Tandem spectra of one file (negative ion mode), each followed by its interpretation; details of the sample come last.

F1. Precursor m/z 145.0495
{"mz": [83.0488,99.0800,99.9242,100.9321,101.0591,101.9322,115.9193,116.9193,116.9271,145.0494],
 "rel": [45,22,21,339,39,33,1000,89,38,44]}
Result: Reads as inorganic or metal-containing ion. Estimated probability 0.80. The spectrum may be mixed. tR 21.5 min. Collision energy 21.5.

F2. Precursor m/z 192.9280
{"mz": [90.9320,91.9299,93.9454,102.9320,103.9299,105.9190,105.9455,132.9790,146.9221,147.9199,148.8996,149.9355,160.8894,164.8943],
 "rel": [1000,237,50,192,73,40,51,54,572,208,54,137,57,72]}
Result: Reads as inorganic or metal-containing ion. Estimated probability 0.80. tR 21.6 min. Collision energy 21.5.

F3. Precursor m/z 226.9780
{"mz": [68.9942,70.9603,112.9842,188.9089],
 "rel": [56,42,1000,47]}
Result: Reads as inorganic or metal-containing ion. This scan alone may not settle the call. Estimated probability 0.78. tR 21.4 min. Collision energy 21.5.

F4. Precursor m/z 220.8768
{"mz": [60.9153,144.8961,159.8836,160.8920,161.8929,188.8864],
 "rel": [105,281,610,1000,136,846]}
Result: Reads as inorganic or metal-containing ion. Estimated probability 0.80. tR 21.5 min. Collision energy 21.5.

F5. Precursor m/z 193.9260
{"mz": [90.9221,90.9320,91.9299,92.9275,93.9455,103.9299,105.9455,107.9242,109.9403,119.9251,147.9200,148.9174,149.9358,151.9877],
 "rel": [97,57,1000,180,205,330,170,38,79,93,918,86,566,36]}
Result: Reads as inorganic or metal-containing ion. Estimated probability 0.80. tR 21.4 min. Collision energy 21.5.

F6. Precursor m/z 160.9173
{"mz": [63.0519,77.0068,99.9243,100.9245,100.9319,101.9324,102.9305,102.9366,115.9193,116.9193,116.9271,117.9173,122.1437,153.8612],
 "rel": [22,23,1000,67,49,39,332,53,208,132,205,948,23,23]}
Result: Reads as inorganic or metal-containing ion. Estimated probability 0.80. The spectrum may be mixed. tR 21.5 min. Collision energy 21.5.

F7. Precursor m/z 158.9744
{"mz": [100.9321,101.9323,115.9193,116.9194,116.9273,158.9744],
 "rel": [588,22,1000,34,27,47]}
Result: Reads as inorganic or metal-containing ion. Estimated probability 0.80. tR 21.5 min. Collision energy 21.5.

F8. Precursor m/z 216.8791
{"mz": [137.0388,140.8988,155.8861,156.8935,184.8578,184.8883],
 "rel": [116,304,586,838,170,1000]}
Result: Reads as inorganic or metal-containing ion. Estimated probability 0.80. tR 21.5 min. Collision energy 21.5.

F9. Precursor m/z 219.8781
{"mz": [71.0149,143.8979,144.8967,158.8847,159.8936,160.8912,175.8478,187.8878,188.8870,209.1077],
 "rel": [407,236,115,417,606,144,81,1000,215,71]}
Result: Reads as inorganic or metal-containing ion. Estimated probability 0.80. tR 21.5 min. Collision energy 21.5.

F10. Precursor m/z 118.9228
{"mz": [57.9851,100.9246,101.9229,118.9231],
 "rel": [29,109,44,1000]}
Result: Reads as inorganic or metal-containing ion. This scan alone may not settle the call. Estimated probability 0.78. The spectrum may be mixed. tR 21.5 min. Collision energy 21.5.

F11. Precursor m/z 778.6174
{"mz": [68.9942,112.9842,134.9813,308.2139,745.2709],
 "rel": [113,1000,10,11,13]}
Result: Composition C44H85NNaO8-; not identified further. Another ion of the same compound would help confirm this. tR 21.5 min. Collision energy 21.5.

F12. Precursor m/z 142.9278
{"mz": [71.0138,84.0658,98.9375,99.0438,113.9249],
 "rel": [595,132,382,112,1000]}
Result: Reads as inorganic or metal-containing ion. This scan alone may not settle the call. Estimated probability 0.78. tR 21.6 min. Collision energy 21.5.

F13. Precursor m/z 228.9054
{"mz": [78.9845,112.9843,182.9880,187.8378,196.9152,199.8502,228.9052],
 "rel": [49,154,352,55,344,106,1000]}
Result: Reads as inorganic or metal-containing ion. Estimated probability 0.80. tR 21.5 min. Collision energy 21.5.

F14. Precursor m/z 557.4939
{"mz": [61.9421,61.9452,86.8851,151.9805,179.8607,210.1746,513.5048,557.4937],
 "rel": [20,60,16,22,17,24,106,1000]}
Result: C37H65O3-; most likely C37H66O3 as [M-H]-. No structure assigned. tR 21.6 min. Collision energy 21.5.

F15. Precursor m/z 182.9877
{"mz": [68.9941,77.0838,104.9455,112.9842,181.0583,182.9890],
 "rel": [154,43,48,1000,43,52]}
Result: Reads as inorganic or metal-containing ion. Estimated probability 0.65. tR 21.4 min. Collision energy 21.5.

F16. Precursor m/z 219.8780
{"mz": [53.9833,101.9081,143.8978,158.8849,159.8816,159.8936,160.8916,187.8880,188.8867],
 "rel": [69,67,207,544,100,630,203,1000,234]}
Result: Reads as inorganic or metal-containing ion. Estimated probability 0.80. tR 21.6 min. Collision energy 21.5.

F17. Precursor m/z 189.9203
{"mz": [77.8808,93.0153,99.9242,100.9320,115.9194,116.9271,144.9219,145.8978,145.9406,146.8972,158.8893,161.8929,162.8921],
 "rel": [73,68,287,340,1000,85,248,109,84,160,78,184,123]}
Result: Reads as inorganic or metal-containing ion. Estimated probability 0.80. tR 21.4 min. Collision energy 21.5.

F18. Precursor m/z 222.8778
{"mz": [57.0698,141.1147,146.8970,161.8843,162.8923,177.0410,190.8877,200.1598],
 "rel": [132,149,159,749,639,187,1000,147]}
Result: Reads as inorganic or metal-containing ion. Estimated probability 0.80. tR 21.4 min. Collision energy 21.5.

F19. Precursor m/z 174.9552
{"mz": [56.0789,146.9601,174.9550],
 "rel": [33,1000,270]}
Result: Reads as inorganic or metal-containing ion. This scan alone may not settle the call. Estimated probability 0.78. tR 21.4 min. Collision energy 21.5.

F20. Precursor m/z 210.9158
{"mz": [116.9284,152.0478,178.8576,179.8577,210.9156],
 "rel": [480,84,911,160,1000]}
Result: Reads as inorganic or metal-containing ion. Estimated probability 0.80. tR 21.6 min. Collision energy 21.5.

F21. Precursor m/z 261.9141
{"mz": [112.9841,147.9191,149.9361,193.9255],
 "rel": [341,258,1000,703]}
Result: Reads as inorganic or metal-containing ion. Estimated probability 0.80. tR 21.6 min. Collision energy 21.5.

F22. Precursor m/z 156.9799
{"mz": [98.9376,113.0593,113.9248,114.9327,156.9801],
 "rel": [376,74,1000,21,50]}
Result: Reads as inorganic or metal-containing ion. Estimated probability 0.80. tR 21.4 min. Collision energy 21.5.

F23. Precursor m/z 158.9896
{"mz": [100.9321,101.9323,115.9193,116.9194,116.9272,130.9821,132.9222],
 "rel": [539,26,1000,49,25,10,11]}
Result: Reads as inorganic or metal-containing ion. Estimated probability 0.80. The spectrum may be mixed. tR 21.5 min. Collision energy 21.5.

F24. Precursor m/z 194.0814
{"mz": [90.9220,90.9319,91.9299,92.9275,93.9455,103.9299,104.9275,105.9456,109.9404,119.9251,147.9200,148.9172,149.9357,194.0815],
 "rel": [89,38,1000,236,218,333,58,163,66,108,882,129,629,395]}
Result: Reads as inorganic or metal-containing ion. Estimated probability 0.80. The spectrum may be mixed. tR 21.5 min. Collision energy 21.5.

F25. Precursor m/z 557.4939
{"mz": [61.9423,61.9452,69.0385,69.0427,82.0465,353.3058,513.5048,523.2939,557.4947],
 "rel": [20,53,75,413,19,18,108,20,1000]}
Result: Tentative composition C37H65O3-. This scan alone may not settle the call. tR 21.4 min. Collision energy 21.5.

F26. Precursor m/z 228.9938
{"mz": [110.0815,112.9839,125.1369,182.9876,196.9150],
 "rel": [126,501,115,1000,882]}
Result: Tentative composition C4H3F6O4-. Another ion of the same compound would help confirm this. The spectrum may be mixed. tR 21.6 min. Collision energy 21.5.

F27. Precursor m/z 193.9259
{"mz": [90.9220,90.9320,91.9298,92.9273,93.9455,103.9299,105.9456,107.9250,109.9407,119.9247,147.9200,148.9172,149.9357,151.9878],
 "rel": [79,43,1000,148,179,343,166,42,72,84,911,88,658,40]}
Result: Reads as inorganic or metal-containing ion. Estimated probability 0.80. tR 21.6 min. Collision energy 21.5.

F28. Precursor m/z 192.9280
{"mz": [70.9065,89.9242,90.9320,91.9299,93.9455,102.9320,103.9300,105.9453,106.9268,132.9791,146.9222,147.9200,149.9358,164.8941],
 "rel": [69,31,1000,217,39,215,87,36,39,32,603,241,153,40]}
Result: Reads as inorganic or metal-containing ion. Estimated probability 0.80. tR 21.4 min. Collision energy 21.5.

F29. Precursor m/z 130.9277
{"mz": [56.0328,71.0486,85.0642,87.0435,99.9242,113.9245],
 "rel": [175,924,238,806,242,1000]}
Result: Reads as inorganic or metal-containing ion. Estimated probability 0.80. The spectrum may be mixed. tR 21.5 min. Collision energy 21.5.

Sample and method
Species: Solanum lycopersicum
Mass spectrometer: Thermo Q Exactive Plus Orbitrap
Material: roots
Method: C30 reversed phase, negative mode
Treatment: hypoxia (48 h waterlogging)
Strain: Moneymaker
Extract: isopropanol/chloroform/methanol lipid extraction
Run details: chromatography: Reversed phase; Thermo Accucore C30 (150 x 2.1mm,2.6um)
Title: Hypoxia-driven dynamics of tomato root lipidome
